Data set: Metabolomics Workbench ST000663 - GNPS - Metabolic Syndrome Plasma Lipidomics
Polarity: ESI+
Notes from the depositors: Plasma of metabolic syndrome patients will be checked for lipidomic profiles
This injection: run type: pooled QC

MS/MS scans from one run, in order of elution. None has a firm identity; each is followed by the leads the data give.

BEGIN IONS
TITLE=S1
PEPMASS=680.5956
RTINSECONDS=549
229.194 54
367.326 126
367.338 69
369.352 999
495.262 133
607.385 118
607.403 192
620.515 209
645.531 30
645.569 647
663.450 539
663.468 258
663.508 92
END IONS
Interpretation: Composition C45H78NO3+; not identified further. A better scan would help confirm this.

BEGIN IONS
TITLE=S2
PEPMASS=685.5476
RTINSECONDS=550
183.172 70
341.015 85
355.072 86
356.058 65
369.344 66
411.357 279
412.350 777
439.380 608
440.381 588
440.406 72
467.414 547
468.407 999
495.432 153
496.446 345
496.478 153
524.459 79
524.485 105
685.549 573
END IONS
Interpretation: Best ion formula, uncertain: C45H74NaO3+. Another ion of the same compound would help confirm this. Much of the strong signal is not assigned to this ion.

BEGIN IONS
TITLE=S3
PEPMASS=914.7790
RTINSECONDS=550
261.223 21
597.488 133 C39H65O4+
599.504 83 C39H67O4+
601.518 93 C39H69O4+
603.545 29
615.485 24
861.724 52
879.740 999 C57H99O6+
896.755 32
914.779 317 precursor
END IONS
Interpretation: Best ion formula, uncertain: C57H104NO7+.

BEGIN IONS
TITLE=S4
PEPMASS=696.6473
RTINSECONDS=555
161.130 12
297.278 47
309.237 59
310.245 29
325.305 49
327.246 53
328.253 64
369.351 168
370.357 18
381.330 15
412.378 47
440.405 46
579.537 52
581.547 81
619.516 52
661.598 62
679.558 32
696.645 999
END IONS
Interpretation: Best ion formula, uncertain: C43H86NO5+.

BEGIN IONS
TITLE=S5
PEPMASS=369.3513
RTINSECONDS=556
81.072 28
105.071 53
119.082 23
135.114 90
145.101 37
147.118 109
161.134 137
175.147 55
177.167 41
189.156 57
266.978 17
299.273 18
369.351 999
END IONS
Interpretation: Best ion formula, uncertain: C27H45+.

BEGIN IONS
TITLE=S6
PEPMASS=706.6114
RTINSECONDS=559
135.117 29
147.117 21
161.131 44
189.162 22
219.213 39
229.192 24
243.206 30
287.267 27
303.232 30
367.338 117
369.349 999 C27H45+
671.572 278 C47H75O2+
688.597 23
706.616 112 precursor
END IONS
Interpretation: Best ion formula, uncertain: C47H80NO3+. Another ion of the same compound would help confirm this. Estimated probability 0.79.

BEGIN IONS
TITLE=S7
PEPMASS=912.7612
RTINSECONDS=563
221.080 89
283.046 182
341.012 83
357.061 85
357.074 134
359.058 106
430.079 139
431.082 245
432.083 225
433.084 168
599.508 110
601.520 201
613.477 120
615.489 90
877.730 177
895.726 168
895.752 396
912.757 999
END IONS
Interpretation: Best ion formula, uncertain: C57H102NO7+. A better scan would help confirm this.

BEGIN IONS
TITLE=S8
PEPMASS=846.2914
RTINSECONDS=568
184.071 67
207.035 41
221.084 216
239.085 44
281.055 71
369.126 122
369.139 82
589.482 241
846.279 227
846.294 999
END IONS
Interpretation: Likely siloxane background ion. A better scan would help confirm this. Estimated probability 0.93.

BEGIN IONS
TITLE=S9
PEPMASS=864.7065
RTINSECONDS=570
201.167 51
279.228 80
519.431 41
543.447 153
545.455 111 C35H61O4+
549.494 56
551.489 84
565.481 726 C35H65O5+
567.448 85
569.458 199 C37H61O4+
577.521 538
591.493 999
595.482 29
597.490 233 C39H65O4+
619.535 207 C42H69NO2+•
744.620 33
829.731 103
847.682 35
END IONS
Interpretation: Composition C55H94NO6+; not identified further. Likely class: Glycerolipids. Estimated probability 0.99.

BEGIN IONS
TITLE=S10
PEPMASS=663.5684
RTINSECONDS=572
135.116 69 C10H15+
147.113 52
161.135 62
163.141 28
179.145 22
233.227 33
277.220 157
295.228 188 C18H31O3+
369.353 999 C27H45+
495.248 24
663.570 360 precursor
END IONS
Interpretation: Ion C45H75O3+, likely [M+H]+ of C45H74O3; structure open. Likely class: Steroids and steroid derivatives. Estimated probability 0.99.
Possible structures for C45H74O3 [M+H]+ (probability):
  0.14 CCCCCc1oc(CCCCCCC(=O)OC2CCC3(C)C(=CCC4C3CCC3(C)C(C(C)CCCC(C)C)CCC43)C2)c(C)c1C
  0.86 other

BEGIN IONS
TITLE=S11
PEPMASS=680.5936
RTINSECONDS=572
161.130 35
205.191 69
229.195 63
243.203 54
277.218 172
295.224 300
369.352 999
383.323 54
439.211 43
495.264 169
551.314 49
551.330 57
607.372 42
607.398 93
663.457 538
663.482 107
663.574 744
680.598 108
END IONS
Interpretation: Composition C45H78NO3+; not identified further. A better scan would help confirm this.

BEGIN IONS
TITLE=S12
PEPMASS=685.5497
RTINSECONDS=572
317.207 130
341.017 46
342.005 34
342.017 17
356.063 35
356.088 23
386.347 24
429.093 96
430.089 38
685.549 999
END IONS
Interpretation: Best ion formula, uncertain: C45H74NaO3+. A better scan would help confirm this.

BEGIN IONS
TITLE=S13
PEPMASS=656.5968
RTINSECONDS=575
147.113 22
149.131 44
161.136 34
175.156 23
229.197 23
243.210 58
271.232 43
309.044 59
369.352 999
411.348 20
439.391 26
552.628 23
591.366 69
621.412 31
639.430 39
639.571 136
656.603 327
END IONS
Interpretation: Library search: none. Ranked ion formulas (unconfirmed): C43H78NO3+ (49% of fragment height). If C43H78NO3+: fragments: 639.571 C43H75O3+, 369.352 C27H45+, 243.210 C18H27+. Mass differences fit NH3 to 639.571.

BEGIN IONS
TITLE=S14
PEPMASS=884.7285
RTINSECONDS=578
102.128 15
313.293 51
545.445 22
549.495 41
573.448 17
573.484 366 C37H65O4+
575.499 595
577.520 141 C37H69O4+
587.476 50
597.478 39
599.503 29 C39H67O4+
599.528 46
601.519 80 C39H69O4+
611.480 23
625.512 67
849.692 21
867.705 219 C55H95O7+
884.739 999 precursor
END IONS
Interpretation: Composition C55H98NO7+; not identified further. Likely class: Glycerolipids. Estimated probability 0.99.

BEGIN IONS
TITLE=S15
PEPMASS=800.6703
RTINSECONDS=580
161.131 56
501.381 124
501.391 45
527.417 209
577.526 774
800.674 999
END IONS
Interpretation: Best ion formula, uncertain: C50H90NO6+. A better scan would help confirm this.

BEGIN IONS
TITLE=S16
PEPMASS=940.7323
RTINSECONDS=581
595.450 20 C42H59O2+
595.474 186
619.476 60 C44H61NO+•
621.477 60 C40H63NO4+•
940.736 999 precursor
END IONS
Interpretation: Best ion formula, uncertain: C61H98NO6+. A better scan would help confirm this. Estimated probability 0.81.

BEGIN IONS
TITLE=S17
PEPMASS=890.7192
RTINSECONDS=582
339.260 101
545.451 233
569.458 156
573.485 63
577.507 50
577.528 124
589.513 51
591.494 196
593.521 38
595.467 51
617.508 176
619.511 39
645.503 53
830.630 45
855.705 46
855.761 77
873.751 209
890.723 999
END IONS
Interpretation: Composition C57H96NO6+; not identified further.

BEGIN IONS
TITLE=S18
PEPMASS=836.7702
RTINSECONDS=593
88.113 159
523.457 81
523.478 27
549.491 83
551.506 148 C35H67O4+
577.491 57
577.518 288 C37H69O4+
605.579 78
716.463 127
836.758 999
END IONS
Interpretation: Best ion formula, uncertain: C52H102NO6+. Likely class: Glycerolipids. A better scan would help confirm this. Estimated probability 0.79.

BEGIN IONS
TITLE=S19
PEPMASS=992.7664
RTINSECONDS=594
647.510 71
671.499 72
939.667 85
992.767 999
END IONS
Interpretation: Best ion formula, uncertain: C65H102NO6+.

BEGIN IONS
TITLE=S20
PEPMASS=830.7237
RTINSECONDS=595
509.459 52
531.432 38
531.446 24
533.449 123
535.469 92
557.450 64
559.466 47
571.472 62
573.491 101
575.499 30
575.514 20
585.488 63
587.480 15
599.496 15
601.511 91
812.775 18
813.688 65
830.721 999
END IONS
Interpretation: Best ion formula, uncertain: C52H96NO6+. A better scan would help confirm this.

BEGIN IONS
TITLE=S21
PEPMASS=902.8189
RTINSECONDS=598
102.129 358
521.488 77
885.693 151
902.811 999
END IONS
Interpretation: Composition C57H108NO6+; not identified further. A better scan would help confirm this.

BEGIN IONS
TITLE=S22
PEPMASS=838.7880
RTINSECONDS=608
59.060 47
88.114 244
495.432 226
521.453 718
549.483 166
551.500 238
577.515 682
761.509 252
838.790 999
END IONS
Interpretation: Composition C52H104NO6+; not identified further. A better scan would help confirm this.

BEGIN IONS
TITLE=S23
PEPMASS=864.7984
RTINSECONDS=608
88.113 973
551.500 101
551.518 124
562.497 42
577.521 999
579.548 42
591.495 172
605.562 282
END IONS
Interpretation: Composition C54H106NO6+; not identified further. A better scan would help confirm this.

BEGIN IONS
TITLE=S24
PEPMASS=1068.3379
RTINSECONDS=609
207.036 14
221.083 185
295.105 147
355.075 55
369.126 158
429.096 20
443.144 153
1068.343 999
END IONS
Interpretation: Likely siloxane background ion. Estimated probability 0.95.

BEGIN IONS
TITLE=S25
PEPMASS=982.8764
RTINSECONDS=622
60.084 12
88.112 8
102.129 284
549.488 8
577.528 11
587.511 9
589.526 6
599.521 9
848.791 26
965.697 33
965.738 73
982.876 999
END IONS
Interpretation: Best ion formula, uncertain: C63H116NO6+. A better scan would help confirm this. Estimated probability 0.75.
